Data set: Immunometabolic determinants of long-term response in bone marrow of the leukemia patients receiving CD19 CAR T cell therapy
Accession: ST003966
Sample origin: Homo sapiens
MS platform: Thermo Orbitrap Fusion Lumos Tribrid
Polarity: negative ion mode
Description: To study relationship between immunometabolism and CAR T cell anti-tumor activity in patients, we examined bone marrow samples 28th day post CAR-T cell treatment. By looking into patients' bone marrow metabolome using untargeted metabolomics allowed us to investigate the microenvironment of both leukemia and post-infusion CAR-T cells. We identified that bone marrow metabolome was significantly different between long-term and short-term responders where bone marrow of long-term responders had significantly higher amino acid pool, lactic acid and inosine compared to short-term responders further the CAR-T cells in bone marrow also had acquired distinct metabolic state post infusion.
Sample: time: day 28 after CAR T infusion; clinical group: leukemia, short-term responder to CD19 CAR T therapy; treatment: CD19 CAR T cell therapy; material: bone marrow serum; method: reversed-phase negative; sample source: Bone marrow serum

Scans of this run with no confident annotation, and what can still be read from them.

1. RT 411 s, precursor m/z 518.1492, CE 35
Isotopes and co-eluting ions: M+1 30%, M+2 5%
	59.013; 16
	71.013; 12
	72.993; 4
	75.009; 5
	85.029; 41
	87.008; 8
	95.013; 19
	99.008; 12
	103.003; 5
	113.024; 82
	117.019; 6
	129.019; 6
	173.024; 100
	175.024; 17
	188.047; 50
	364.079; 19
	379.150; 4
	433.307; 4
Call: [M-H]- of C25H29NO9S; a weak lead is CNCCC(Oc1cccc2c(OC3OC(C(=O)O)C(O)C(O)C3O)c(OC)ccc12)c1cccs1 or something close to it. Estimated probability 0.50.
Ranked candidates for C25H29NO9S [M-H]-: CNCCC(Oc1cccc2c(OC3OC(C(=O)O)C(O)C(O)C3O)c(OC)ccc12)c1cccs1: 0.34 | none of these: 0.66
Fragment ions: 59.013 C2H3O2- | 71.013 C3H3O2- | 75.009 C2H3O3- | 85.029 C4H5O2- | 87.008 C3H3O3- | 95.013 C5H3O2- | 99.008 C4H3O3- | 103.003 C3H3O4- | 113.024 C5H5O3- | 117.019 C4H5O4- | 129.019 C5H5O4- | 175.024 C6H7O6- | 188.047 C11H8O3-• | 364.079 C17H16O9-•

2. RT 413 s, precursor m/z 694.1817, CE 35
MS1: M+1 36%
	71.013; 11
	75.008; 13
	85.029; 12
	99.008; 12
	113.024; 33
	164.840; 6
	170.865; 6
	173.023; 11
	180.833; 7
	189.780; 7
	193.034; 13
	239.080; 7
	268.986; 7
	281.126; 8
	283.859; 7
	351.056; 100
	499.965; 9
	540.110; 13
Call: No annotation.

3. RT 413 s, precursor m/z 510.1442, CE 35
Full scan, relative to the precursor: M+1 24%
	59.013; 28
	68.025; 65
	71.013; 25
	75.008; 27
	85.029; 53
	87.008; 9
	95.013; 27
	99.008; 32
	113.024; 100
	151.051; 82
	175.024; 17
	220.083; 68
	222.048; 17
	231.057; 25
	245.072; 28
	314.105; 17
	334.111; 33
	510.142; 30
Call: Losses from the precursor: C6H8O6 to 334.111.

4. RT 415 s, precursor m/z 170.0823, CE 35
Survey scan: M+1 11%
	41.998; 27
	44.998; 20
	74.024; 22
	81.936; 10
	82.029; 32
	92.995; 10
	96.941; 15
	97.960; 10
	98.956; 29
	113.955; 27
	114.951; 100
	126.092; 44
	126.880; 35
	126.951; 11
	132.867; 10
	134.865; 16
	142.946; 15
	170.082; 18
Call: Best ion formula, uncertain: C8H12NO3-. Some main peaks are unassigned, so the spectrum may be mixed.

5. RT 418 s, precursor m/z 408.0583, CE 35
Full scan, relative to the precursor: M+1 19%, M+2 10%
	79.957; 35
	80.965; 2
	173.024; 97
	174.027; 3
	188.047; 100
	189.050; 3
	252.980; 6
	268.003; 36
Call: C18H18NO6S2-; most likely C18H19NO6S2 as [M-H]-. No structure assigned. Likely class: Organic sulfuric acids and derivatives. Estimated probability 0.89.
Ranked candidates for C18H19NO6S2 [M-H]-: COc1ccc2c(OC(CCN)c3cccs3)cccc2c1OS(=O)(=O)O (in silico): 0.17 | none of these: 0.83
Fragment ions: 188.047 C11H8O3-• | 268.003 C11H8O6S-•

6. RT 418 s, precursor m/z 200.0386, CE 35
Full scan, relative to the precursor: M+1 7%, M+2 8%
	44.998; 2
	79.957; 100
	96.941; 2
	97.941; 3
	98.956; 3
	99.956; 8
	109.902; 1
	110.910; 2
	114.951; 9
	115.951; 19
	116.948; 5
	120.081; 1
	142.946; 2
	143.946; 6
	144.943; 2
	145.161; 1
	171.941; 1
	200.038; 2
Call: Ranked ion formulas (unconfirmed): C8H10NO3S- (31% of fragment height).

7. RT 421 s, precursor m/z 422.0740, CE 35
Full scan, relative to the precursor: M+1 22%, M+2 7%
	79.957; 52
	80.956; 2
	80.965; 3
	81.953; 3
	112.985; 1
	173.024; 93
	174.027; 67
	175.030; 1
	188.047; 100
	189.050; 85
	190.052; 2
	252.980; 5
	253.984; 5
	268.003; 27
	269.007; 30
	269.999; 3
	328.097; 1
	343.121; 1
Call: [M-H]- of C19H21NO6S2; a weak lead is 5-hydroxy-6-methoxy duloxetine sulfate*, CNCCC(Oc1cccc2c(OS(=O)(=O)O)c(OC)ccc12)c1cccs1 or something close to it. Likely class: Organic sulfuric acids and derivatives. Estimated probability 0.52.
Ranked candidates for C19H21NO6S2 [M-H]-: 5-hydroxy-6-methoxy duloxetine sulfate*, CNCCC(Oc1cccc2c(OS(=O)(=O)O)c(OC)ccc12)c1cccs1: 0.42 | none of these: 0.58
Fragment ions: 188.047 C11H8O3-• | 268.003 C11H8O6S-•

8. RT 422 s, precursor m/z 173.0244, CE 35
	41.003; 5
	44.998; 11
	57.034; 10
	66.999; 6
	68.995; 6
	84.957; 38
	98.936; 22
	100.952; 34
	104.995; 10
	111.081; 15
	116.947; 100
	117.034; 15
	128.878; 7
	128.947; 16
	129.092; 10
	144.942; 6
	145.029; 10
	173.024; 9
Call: No annotation. The spectrum may be mixed.
